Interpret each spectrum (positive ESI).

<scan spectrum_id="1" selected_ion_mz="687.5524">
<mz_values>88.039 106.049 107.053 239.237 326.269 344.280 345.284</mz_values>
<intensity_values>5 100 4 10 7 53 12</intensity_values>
<assignment>"C3H6NO2+" "C3H8NO3+" "" "C16H31O+" "C19H36NO3+" "C22H36N2O+•" ""</assignment>
</scan>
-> [2M+H]+ of C19H37NO4; a weak lead is Ser-C16:0, CCCCCCCCCCCCCCCC(=O)NC(CO)C(=O)O or something close to it. Likely class: Carboxylic acids and derivatives. Another ion of the same compound would help confirm this. Estimated probability 0.67. RT = 461 s

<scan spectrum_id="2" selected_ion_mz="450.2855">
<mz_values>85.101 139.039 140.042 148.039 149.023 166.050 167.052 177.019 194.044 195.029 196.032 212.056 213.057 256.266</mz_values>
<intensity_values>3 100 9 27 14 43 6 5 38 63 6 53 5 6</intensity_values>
<assignment>"" "C7H7O3+" "" "C8H6NO2+" "C8H5O3+" "C8H8NO3+" "" "" "C9H8NO4+" "C9H7O5+" "" "C9H10NO5+" "" ""</assignment>
</scan>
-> Best ion formula, uncertain: C25H40NO6+. Estimated probability 0.87. RT = 470 s

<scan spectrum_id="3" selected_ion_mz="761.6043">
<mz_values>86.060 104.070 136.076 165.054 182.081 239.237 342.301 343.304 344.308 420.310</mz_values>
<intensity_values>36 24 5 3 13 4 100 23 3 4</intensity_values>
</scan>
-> Small ions: 136.076 C8H10NO+, 104.070 C4H10NO2+, 86.060 C4H8NO+. RT = 483 s

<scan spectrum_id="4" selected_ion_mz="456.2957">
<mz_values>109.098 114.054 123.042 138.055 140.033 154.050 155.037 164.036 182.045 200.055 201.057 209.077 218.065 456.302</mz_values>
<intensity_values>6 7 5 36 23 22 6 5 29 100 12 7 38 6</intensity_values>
<assignment>"" "" "" "C7H8NO2+" "C6H6NO3+" "C7H8NO3+" "" "" "C8H8NO4+" "C8H10NO5+" "" "" "C8H12NO6+" ""</assignment>
</scan>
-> Best ion formula, uncertain: C24H42NO7+. Estimated probability 0.83. RT = 467 s

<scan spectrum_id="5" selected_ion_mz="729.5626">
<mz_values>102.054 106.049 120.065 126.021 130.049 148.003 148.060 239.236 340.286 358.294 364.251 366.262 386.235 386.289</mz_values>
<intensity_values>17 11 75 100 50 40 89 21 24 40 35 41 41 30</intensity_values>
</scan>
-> Small ions: 130.049 C5H8NO3+, 120.065 C4H10NO3+, 106.049 C3H8NO3+. RT = 461 s

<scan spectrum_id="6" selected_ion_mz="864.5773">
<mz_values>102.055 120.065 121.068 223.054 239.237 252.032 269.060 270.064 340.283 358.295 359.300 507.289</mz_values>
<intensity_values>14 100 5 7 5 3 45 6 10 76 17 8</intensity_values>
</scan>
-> Small ions: 120.065 C4H10NO3+, 102.055 C4H8NO2+. RT = 473 s

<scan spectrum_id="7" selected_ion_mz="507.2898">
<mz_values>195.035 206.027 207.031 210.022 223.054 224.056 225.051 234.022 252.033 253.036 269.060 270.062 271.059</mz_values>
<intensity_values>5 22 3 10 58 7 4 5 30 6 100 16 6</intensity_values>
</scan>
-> Best ion formula, uncertain: C27H43N2O5S+. RT = 472 s

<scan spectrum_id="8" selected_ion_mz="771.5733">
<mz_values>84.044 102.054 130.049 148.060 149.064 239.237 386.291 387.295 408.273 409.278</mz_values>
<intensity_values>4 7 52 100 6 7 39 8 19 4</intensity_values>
<assignment>"" "C4H8NO2+" "C5H8NO3+" "C5H10NO4+" "" "C16H31O+" "C24H38N2O2+•" "" "C23H38NO5+" ""</assignment>
</scan>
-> [2M+H]+ of C21H39NO5; probably N-Palmitoyl glutamic acid, CCCCCCCCCCCCCCCC(=O)NC(CCC(=O)O)C(=O)O or a near isomer. Another ion of the same compound would help confirm this. Estimated probability 0.72. RT = 460 s

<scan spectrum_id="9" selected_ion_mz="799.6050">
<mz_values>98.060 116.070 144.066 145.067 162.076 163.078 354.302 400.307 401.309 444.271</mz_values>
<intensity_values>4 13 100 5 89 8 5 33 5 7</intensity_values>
<assignment>"" "C5H10NO2+" "C6H10NO3+" "" "C6H12NO4+" "" "" "C25H40N2O2+•" "" ""</assignment>
</scan>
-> Best ion formula, uncertain: C44H83N2O10+. Estimated probability 0.56. RT = 464 s

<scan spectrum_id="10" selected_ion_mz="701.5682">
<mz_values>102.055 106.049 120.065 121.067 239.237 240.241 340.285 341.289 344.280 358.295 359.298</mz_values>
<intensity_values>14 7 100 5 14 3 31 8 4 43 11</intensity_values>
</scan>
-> Small ions: 120.065 C4H10NO3+, 106.049 C3H8NO3+, 102.055 C4H8NO2+. RT = 463 s

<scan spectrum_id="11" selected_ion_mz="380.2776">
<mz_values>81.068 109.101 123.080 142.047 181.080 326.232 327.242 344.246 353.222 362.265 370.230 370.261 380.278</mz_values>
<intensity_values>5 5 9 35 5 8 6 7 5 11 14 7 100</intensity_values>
<assignment>"" "C8H13+" "C8H11O+" "C4H9NNaO3+" "" "" "" "" "" "C20H37NNaO3+ (H2O lost)" "" "" "C20H39NNaO4+ precursor"</assignment>
</scan>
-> Best ion formula, uncertain: C20H39NNaO4+. Estimated probability 0.60. RT = 472 s.
Candidates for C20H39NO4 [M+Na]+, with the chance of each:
- Thr-C16:0, CCCCCCCCCCCCCCCC(=O)NC(C(=O)O)C(C)O: 0.13
- other: 0.87

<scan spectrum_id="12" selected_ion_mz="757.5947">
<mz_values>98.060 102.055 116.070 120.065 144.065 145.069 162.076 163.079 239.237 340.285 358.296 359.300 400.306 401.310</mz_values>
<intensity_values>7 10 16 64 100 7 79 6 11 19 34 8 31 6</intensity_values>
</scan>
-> Small ions: 162.076 C6H12NO4+, 144.065 C6H10NO3+, 120.065 C4H10NO3+, 116.070 C5H10NO2+, 102.055 C4H8NO2+, 98.060 C5H8NO+. RT = 464 s

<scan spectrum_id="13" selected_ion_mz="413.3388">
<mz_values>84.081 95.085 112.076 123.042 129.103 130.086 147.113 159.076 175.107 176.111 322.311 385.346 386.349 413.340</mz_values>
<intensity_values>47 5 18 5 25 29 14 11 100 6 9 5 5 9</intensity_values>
<assignment>"C5H10N+" "C7H11+" "C6H10NO+" "" "C6H13N2O+" "C6H12NO2+" "C6H15N2O2+" "C6H11N2O3+" "C7H15N2O3+" "" "C21H40NO+ (C2H5NO3 lost)" "" "" "C23H45N2O4+ precursor"</assignment>
</scan>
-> Likely formula C23H44N2O4 ([M+H]+, ion C23H45N2O4+). Likely class: Carboxylic acids and derivatives. Estimated probability 0.77. RT = 465 s.
Candidates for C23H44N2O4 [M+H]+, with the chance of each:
- 5-(ethylamino)-2-(hexadecanoylamino)-5-oxopentanoic acid, CCCCCCCCCCCCCCCC(=O)NC(CCC(=O)NCC)C(=O)O: 0.10
- other: 0.90

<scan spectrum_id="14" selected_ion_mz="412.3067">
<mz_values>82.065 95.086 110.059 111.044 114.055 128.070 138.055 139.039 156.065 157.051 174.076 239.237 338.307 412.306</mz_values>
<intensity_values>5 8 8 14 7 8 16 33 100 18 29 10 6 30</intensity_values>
<assignment>"C5H8N+" "C7H11+" "C6H8NO+" "C6H7O2+" "C5H8NO2+" "C6H10NO2+" "C7H8NO2+" "C7H7O3+" "C7H10NO3+" "" "C7H12NO4+" "C16H31O+ (C7H11NO4 lost)" "" "C23H42NO5+ precursor"</assignment>
</scan>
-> Likely formula C23H41NO5 ([M+H]+, ion C23H42NO5+). Likely class: Carboxylic acids and derivatives. This scan alone may not settle the call. Estimated probability 0.85. RT = 491 s

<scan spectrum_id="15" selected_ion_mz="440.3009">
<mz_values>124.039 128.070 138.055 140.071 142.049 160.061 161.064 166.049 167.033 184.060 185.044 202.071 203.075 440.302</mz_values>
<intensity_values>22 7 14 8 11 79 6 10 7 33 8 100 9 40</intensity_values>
<assignment>"C6H6NO2+" "C6H10NO2+" "C7H8NO2+" "C7H10NO2+" "C6H8NO3+" "C6H10NO4+" "" "C8H8NO3+" "C8H7O4+" "C8H10NO4+" "C8H9O5+" "C8H12NO5+" "" "C24H42NO6+ precursor"</assignment>
</scan>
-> Best ion formula, uncertain: C24H42NO6+. Estimated probability 0.84. RT = 488 s

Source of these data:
Mass spectrometer: maXis
Preparation in this study: Fatty acids chemically coupled to amines; crude mixtures analysed by LC-MS/MS on a Bruker maXis Q-ToF in positive mode, Kinetex polar C18 column, water/acetonitrile with 0.1% formic acid gradient.
Sample metadata: material: synthetic N-acyl amide mixture from C16:0 fatty acid; method: LC-MS/MS positive mode, maXis Q-ToF; run type: standard
Data set: Synthetic mixtures of acyl amides
